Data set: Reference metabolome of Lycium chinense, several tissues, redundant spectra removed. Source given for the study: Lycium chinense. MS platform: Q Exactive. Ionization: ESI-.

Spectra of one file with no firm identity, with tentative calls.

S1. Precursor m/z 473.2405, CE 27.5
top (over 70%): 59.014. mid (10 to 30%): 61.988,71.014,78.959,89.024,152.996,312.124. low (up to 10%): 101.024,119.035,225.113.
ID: Low-mass fragments fit 101.024 C4H5O3-, 89.024 C3H5O3-, 71.014 C3H3O2-, 59.014 C2H3O2-.

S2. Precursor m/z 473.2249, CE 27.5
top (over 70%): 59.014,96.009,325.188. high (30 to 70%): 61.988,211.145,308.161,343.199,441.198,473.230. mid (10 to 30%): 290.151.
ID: Ranked ion formulas (unconfirmed): C20H33N4O9-, score 0.17. Low-mass fragments fit 96.009 C4H2NO2-, 59.014 C2H3O2-.

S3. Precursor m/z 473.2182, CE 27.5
top (over 70%): 59.014 [C2H3O2-]. low (up to 10%): 61.988.
ID: Tentative composition C26H33O8-. Confidence 0.87.
Structure candidates for C24H30O6 [M+CH3COO]-, most likely first: CC(=O)OCC(=O)C1(O)C(C)CC2C3CCC4=CC(=O)C=CC4(C)C3C(=O)CC21C, p=0.14; none of these, p=0.86
